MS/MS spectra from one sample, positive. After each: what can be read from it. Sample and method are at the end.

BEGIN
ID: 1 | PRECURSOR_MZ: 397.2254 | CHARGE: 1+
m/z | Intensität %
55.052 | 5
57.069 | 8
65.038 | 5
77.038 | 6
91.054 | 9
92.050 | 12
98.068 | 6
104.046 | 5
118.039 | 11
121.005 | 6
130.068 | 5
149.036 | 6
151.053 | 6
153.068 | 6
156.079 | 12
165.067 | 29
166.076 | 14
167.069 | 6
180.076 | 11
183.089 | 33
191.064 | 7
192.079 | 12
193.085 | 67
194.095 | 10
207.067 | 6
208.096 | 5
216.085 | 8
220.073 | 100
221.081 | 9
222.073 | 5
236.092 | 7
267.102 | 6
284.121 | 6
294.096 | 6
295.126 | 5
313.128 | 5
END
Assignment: Small ions: 92.050 C6H6N+, 91.054 C7H7+, 57.069 C4H9+. Formula: undetermined. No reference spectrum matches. tR 2.5 min.

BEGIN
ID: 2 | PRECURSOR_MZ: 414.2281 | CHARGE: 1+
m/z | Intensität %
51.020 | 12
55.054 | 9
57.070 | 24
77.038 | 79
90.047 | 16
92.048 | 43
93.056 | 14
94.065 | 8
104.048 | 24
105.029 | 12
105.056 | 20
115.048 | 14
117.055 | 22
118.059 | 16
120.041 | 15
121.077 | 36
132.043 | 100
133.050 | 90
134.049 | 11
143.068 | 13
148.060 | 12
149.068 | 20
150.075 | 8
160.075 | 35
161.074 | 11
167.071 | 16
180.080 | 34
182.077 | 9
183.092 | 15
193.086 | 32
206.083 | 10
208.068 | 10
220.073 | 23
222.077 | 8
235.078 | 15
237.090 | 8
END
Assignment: Small ions: 57.070 C4H9+, 55.054 C4H7+. Formula: undetermined. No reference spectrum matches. tR 2.7 min.

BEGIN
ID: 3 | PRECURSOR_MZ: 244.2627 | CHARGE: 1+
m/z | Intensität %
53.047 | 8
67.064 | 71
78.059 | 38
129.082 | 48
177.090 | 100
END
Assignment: Tentative composition C15H34NO+. Some main peaks are unassigned, so the spectrum may be mixed. tR 2.1 min.

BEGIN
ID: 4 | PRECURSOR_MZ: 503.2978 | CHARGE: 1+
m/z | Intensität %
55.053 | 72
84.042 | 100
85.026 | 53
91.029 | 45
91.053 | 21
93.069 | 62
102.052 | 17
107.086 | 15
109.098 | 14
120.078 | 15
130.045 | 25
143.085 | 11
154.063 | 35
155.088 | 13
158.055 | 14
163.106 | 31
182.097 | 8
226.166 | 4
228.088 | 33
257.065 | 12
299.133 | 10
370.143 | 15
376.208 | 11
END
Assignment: Composition C29H43O7+; not identified further. Another ion of the same compound would help confirm this. tR 1.8 min.

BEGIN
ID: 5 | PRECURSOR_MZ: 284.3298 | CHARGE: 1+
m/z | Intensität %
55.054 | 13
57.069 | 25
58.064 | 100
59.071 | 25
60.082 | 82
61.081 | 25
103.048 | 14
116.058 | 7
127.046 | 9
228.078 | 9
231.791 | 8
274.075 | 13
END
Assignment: Composition C19H42N+; not identified further. This scan alone may not settle the call. tR 3.0 min.

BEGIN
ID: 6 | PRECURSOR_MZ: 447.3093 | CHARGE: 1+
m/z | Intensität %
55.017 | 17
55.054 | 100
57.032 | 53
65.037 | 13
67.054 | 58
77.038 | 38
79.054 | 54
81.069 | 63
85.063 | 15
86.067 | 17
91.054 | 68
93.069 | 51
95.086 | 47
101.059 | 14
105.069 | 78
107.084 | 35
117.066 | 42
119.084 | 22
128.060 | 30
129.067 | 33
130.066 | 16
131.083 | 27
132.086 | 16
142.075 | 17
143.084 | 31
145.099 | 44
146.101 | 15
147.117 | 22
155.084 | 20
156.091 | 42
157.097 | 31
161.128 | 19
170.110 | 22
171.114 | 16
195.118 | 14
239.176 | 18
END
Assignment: Ion C27H43O5+, likely [M+H]+ of C27H42O5; structure open. Likely class: Steroids and steroid derivatives. Confidence 0.85. tR 1.8 min.
Annotated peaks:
55.017 C3H3O+
55.054 C4H7+
57.032 C3H5O+
67.054 C5H7+
77.038 C6H5+
79.054 C6H7+
81.069 C6H9+
85.063 C5H9O+
91.054 C7H7+
93.069 C7H9+
95.086 C7H11+
101.059 C5H9O2+
105.069 C8H9+
107.084 C8H11+
119.084 C9H11+
143.084 C11H11+
145.099 C11H13+
147.117 C11H15+
155.084 C12H11+
195.118 C15H15+

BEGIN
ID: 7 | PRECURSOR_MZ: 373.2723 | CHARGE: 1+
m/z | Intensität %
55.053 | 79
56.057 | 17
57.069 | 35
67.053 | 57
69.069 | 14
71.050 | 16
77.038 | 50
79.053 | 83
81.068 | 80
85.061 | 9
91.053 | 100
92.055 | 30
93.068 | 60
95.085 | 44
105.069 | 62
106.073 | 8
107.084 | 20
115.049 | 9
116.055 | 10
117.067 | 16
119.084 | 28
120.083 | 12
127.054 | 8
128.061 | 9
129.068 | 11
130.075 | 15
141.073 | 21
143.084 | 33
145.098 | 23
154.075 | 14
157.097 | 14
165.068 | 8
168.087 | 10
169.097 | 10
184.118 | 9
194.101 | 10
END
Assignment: Ion C24H37O3+, likely [M+H]+ of C24H36O3; structure open. Confidence 0.74. tR 2.3 min.
Annotated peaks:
55.053 C4H7+
57.069 C4H9+
67.053 C5H7+
69.069 C5H9+
71.050 C4H7O+
77.038 C6H5+
79.053 C6H7+
81.068 C6H9+
91.053 C7H7+
93.068 C7H9+
95.085 C7H11+
105.069 C8H9+
107.084 C8H11+
119.084 C9H11+
127.054 C10H7+
143.084 C11H11+
165.068 C13H9+

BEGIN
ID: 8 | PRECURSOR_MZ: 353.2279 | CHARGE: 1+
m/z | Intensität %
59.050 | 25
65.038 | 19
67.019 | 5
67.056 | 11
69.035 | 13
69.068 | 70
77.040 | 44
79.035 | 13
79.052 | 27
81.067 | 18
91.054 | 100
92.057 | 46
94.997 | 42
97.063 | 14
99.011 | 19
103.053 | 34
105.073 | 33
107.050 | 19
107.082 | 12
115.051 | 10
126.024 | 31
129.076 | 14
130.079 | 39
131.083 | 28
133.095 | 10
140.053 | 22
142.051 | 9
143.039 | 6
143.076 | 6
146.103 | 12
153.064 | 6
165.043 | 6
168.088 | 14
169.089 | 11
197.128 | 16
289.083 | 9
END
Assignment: Tentative composition C20H33O5+. This scan alone may not settle the call. Confidence 0.75. tR 1.7 min.
Annotated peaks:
59.050 C3H7O+
65.038 C5H5+
67.019 C4H3O+
69.035 C4H5O+
69.068 C5H9+
77.040 C6H5+
91.054 C7H7+
94.997 CH3O5+
97.063 C6H9O+
103.053 C8H7+
107.050 C7H7O+

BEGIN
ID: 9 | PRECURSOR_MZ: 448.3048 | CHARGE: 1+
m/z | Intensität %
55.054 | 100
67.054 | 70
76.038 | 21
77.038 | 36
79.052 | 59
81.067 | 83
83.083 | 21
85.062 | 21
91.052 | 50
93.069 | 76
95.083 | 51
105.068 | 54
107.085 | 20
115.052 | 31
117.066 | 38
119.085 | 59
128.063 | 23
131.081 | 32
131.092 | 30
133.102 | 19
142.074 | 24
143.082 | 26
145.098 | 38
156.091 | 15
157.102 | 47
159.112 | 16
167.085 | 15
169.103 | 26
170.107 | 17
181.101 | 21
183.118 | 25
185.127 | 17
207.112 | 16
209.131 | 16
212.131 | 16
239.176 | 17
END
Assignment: Ion C26H42NO5+, likely [M+H]+ of C26H41NO5; structure open. Confidence 0.80. tR 1.7 min.
Annotated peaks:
55.054 C4H7+
67.054 C5H7+
76.038 C2H6NO2+
77.038 C6H5+
79.052 C6H7+
91.052 C7H7+
93.069 C7H9+
105.068 C8H9+
107.085 C8H11+
119.085 C9H11+
133.102 C10H13+
157.102 C12H13+
167.085 C13H11+
181.101 C14H13+
183.118 C14H15+
209.131 C16H17+
239.176 C18H23+

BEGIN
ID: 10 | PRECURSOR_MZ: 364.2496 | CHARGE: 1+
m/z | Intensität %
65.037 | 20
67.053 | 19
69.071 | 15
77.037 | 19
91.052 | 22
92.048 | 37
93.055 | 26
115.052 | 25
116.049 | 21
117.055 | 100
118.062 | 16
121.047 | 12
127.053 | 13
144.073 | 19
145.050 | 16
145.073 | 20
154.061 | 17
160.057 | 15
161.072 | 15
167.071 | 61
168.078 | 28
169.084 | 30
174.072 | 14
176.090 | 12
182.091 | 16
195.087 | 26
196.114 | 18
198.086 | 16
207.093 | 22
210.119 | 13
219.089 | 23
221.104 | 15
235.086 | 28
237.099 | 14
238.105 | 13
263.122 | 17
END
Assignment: Small ions: 69.071 C5H9+. Candidate ion formulas, none certain: C18H38NO4S+ 0.47. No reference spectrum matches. tR 2.8 min.

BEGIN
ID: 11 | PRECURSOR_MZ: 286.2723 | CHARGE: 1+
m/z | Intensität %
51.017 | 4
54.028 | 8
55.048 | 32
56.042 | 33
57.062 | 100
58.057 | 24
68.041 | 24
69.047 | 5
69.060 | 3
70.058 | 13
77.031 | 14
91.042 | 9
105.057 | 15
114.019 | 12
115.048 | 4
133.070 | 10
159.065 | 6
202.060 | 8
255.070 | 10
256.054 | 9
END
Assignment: Tentative composition C17H36NO2+. Some main peaks are unassigned, so the spectrum may be mixed. tR 2.2 min.

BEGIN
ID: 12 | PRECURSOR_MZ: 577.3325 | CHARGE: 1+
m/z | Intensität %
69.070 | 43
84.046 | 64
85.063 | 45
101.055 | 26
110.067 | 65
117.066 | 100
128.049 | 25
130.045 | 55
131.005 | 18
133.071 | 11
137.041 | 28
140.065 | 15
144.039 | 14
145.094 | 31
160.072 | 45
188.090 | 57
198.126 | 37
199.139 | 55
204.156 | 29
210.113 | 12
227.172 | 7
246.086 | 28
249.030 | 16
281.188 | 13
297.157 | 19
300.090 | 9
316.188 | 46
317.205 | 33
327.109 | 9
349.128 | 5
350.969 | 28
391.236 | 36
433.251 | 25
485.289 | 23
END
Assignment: Small ions: 84.046 C4H6NO+, 69.070 C5H9+. Formula: undetermined. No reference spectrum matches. tR 1.7 min.

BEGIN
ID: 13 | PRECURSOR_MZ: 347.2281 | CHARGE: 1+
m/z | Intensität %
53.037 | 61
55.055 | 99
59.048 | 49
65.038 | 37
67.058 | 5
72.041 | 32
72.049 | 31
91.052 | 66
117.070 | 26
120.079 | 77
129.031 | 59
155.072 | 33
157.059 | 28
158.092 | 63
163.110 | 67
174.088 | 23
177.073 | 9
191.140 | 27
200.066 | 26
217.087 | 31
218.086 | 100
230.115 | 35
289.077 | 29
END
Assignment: Small ions: 117.070 C9H9+, 59.048 C3H7O+, 55.055 C4H7+. Formula: undetermined. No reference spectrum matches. tR 1.8 min.

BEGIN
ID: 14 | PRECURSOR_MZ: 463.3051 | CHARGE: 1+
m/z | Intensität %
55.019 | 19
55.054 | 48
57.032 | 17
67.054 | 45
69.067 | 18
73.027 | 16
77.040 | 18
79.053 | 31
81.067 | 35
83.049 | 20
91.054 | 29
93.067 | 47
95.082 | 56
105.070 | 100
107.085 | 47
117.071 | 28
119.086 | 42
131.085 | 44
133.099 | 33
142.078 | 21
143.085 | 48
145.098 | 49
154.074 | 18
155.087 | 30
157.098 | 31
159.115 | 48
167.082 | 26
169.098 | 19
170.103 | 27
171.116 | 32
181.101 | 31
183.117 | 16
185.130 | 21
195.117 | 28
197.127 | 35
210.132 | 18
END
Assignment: Tentative composition C27H43O6+. This scan alone may not settle the call. Confidence 0.82. tR 1.8 min.
Annotated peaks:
55.019 C3H3O+
55.054 C4H7+
57.032 C3H5O+
67.054 C5H7+
73.027 C3H5O2+
79.053 C6H7+
83.049 C5H7O+
91.054 C7H7+
105.070 C8H9+
107.085 C8H11+
119.086 C9H11+
131.085 C10H11+
133.099 C10H13+
143.085 C11H11+
155.087 C12H11+
159.115 C12H15+
171.116 C13H15+
181.101 C14H13+
183.117 C14H15+
195.117 C15H15+

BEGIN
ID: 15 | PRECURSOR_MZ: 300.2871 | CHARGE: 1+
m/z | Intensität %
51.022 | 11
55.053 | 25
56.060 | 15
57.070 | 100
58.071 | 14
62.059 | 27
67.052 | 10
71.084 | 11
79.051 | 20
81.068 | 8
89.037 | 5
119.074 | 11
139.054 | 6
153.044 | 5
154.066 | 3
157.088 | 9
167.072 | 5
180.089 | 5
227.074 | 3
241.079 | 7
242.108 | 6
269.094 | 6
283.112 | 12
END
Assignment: Ion C18H38NO2+, likely [M+H]+ of C18H37NO2; structure open. Confidence 0.89. tR 2.8 min.
Annotated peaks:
51.022 C4H3+
55.053 C4H7+
57.070 C4H9+
62.059 C2H8NO+
71.084 C5H11+
81.068 C6H9+

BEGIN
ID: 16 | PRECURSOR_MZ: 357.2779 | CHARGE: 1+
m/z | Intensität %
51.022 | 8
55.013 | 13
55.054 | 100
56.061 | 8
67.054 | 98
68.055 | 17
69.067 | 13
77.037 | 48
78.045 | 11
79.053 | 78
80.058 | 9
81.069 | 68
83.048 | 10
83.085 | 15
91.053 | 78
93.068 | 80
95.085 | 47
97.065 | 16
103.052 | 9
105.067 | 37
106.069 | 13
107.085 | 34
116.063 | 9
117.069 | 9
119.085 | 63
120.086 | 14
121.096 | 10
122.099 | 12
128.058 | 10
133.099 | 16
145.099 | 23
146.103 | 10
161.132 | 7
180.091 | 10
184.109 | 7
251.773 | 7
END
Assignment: Tentative composition C24H37O2+. Confidence 0.56. tR 2.3 min.
Annotated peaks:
51.022 C4H3+
55.054 C4H7+
67.054 C5H7+
77.037 C6H5+
79.053 C6H7+
81.069 C6H9+
83.048 C5H7O+
83.085 C6H11+
91.053 C7H7+
95.085 C7H11+
97.065 C6H9O+
107.085 C8H11+
117.069 C9H9+
119.085 C9H11+
161.132 C12H17+

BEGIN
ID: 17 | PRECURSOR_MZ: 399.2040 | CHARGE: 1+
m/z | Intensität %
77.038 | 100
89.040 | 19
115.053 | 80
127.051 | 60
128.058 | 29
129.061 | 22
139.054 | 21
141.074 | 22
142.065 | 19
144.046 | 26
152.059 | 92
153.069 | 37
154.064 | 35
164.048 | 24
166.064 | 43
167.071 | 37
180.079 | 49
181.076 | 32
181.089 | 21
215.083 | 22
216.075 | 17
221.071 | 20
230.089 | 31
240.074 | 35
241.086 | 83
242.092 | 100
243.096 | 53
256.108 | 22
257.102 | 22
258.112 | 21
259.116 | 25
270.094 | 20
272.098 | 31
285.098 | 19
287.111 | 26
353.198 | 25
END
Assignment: Precursor loses CH2O2 to 353.198. Small ions: 142.065 C10H8N+. Formula: undetermined. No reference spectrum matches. tR 2.9 min.

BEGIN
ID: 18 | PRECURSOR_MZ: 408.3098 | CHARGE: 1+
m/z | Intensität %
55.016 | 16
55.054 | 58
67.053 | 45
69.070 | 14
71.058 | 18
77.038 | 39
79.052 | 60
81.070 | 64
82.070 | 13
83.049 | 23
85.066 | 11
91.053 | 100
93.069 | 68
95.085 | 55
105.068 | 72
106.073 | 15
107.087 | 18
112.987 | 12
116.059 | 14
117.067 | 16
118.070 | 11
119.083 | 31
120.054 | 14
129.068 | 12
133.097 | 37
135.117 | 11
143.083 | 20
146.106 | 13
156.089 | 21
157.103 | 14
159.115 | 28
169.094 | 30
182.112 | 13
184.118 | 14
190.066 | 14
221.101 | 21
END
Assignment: Ion C24H42NO4+, likely [M+NH4]+ of C24H38O4; structure open. Confidence 0.71. tR 2.3 min.
Annotated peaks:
55.016 C3H3O+
55.054 C4H7+
67.053 C5H7+
69.070 C5H9+
77.038 C6H5+
79.052 C6H7+
81.070 C6H9+
83.049 C5H7O+
91.053 C7H7+
93.069 C7H9+
95.085 C7H11+
105.068 C8H9+
112.987 C4HO4+
129.068 C10H9+
135.117 C10H15+
159.115 C12H15+

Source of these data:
Organism or sample type: Antarctic bacteria
MS platform: Agilent QTOF
Preparation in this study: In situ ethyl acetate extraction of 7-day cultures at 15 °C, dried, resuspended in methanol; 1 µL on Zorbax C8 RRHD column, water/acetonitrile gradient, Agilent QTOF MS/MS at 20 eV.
Medium: CGA
Project: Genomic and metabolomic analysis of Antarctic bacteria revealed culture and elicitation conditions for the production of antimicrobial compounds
